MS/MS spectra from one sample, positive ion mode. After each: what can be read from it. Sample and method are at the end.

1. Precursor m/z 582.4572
89.059 / 42 = C4H9O2+ | 133.087 / 36 | 177.110 / 29 | 283.263 / 1000 = C18H35O2+ | 284.265 / 201 | 565.429 / 184 = C30H61O9+ (NH3 lost) | 566.435 / 55 | 582.458 / 351 = C30H64NO9+ (precursor)
Annotation: [M+NH4]+ of C30H60O9; probably CCCCCCCCCCCCCCCC(=O)OCCOCCOCCOCCOCCOCCOCCO or a near isomer. Class: Fatty Acyls. Observed at 7.4 min.
Structure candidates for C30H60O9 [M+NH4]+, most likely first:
  CCCCCCCCCCCCCCCC(=O)OCCOCCOCCOCCOCCOCCOCCO, p=0.75
  other, p=0.25

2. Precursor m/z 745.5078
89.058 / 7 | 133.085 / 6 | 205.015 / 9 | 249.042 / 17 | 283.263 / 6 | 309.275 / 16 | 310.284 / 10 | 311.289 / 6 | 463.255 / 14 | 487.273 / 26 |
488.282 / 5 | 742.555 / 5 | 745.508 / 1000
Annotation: Best ion formula, uncertain: C38H74NaO12+. A better scan would help confirm this. Observed at 7.4 min.

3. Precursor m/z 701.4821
205.015 / 11 | 283.268 / 5 | 309.277 / 15 = C20H37O2+ | 310.285 / 9 | 311.289 / 6 | 419.224 / 14 = C18H36NaO9+ | 443.246 / 11 = C19H39O11+ | 699.472 / 9 | 701.482 / 1000 = C36H70NaO11+ (precursor)
Annotation: Best ion formula, uncertain: C36H70NaO11+. A better scan would help confirm this. Observed at 7.5 min.
Structure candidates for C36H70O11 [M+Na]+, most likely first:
  CCCCCCCCC=CCCCCCCCC(=O)OCCOCCOCCOCCOCCOCCOCCOCCOCCO, p=0.28
  other, p=0.72
